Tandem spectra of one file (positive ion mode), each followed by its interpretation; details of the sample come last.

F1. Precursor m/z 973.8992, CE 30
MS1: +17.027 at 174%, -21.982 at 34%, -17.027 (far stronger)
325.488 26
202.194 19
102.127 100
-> Best ion formula, uncertain: C62H118NO6+. Class: Glycerolipids. What was isolated is the M+1 isotope of that ion. Retention 21.4 min.

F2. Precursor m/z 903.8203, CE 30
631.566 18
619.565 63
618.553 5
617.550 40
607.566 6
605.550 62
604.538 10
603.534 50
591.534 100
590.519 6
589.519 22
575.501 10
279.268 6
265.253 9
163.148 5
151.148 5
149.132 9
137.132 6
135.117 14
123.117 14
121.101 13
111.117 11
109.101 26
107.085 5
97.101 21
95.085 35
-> Best ion formula, uncertain: C57H108NO6+. Retention 21.4 min.

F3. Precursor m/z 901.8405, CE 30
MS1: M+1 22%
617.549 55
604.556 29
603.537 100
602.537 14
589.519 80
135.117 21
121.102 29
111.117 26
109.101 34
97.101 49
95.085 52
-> Best ion formula, uncertain: C58H110NO5+. What was isolated is the M+1 isotope of that ion. Retention 21.4 min.

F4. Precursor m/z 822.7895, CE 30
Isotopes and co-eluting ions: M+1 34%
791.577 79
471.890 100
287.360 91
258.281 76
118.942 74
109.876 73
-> Best ion formula, uncertain: C52H104NO5+. A better scan would help confirm this. Some main peaks are unassigned, so the spectrum may be mixed. Retention 21.4 min.

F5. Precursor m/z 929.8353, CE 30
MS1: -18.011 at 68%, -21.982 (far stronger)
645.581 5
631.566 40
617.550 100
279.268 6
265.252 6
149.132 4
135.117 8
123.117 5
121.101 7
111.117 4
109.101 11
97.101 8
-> Best ion formula, uncertain: C59H110NO6+. Retention 21.4 min.

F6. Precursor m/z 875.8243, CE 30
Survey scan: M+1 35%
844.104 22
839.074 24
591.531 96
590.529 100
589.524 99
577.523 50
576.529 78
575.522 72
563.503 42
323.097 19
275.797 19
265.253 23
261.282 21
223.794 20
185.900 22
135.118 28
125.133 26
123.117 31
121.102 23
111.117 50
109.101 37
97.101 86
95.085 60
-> Best ion formula, uncertain: C56H108NO5+. What was isolated is the M+1 isotope of that ion. Retention 21.4 min.

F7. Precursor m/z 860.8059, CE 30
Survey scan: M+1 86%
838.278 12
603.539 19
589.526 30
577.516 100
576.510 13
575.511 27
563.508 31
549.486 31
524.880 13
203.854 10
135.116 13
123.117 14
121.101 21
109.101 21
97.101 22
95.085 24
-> Best ion formula, uncertain: C55H106NO5+. Retention 21.4 min.

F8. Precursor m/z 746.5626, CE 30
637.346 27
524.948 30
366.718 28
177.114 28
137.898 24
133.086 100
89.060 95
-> Best ion formula, uncertain: C37H80NO13+. Retention 21.4 min.
Peaks: 89.060 = C4H9O2+; 133.086 = C6H13O3+; 177.114 = C11H15NO+•

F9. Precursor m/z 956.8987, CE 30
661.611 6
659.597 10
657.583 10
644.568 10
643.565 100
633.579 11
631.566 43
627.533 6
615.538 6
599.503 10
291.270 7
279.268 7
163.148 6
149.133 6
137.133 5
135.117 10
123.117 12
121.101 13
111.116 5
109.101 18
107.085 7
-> Small ions: 163.148 C12H19+, 149.133 C11H17+, 137.133 C10H17+, 135.117 C10H15+, 123.117 C9H15+, 121.101 C9H13+, 109.101 C8H13+, 107.085 C8H11+. The spectrum may be mixed. Retention 21.4 min.

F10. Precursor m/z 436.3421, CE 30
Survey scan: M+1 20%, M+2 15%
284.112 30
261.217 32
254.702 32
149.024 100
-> Best ion formula, uncertain: C26H46NO4+. Class: Benzene and substituted derivatives. Retention 21.4 min.
Peaks: 149.024 = C8H5O3+

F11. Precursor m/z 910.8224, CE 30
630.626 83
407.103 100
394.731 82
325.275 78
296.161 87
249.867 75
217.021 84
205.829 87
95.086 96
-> Best ion formula, uncertain: C59H108NO5+. Another ion of the same compound would help confirm this. The spectrum may be mixed. Retention 21.4 min.

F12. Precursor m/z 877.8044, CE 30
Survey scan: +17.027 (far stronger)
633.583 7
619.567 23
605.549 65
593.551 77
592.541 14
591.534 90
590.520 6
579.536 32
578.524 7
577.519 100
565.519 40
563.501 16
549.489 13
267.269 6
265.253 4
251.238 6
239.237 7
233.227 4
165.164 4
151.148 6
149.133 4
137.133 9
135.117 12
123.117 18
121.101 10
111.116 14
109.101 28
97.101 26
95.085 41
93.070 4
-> Best ion formula, uncertain: C55H106NO6+. Retention 21.4 min.

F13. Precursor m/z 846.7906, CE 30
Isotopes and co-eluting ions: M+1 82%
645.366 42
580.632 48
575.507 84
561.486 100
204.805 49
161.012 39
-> Best ion formula, uncertain: C54H104NO5+. A better scan would help confirm this. Retention 21.4 min.

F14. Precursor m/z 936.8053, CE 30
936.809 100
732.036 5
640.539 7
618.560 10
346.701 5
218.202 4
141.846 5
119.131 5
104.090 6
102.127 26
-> Best ion formula, uncertain: C59H108NaO6+. What was isolated is the M+1 isotope of that ion. The spectrum may be mixed. Retention 21.4 min.

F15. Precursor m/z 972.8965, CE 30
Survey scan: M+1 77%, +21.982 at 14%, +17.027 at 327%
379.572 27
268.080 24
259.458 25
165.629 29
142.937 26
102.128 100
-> Best ion formula, uncertain: C62H118NO6+. A better scan would help confirm this. Retention 21.4 min.

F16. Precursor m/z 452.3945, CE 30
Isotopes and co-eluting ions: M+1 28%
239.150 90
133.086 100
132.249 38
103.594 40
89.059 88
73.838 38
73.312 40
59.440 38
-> Likely CCCCCCCCCCCCCCOCCOCCOCCOCCOCCO or a close isomer (C24H50O6, [M+NH4]+). Retention 21.4 min.

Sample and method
Organism or sample type: Caenorhabditis elegans
Acquired on: Thermo Orbitrap ID-X Tribrid
Method: positive mode lipidomics, C18
Time: day 1 adult
Genotype: wild type
Medium: NGM plates with OP50, 51 mM NaCl
Material: whole worms (day 1 adults)
Sample: sample source: C.Elegans tissue
Dataset: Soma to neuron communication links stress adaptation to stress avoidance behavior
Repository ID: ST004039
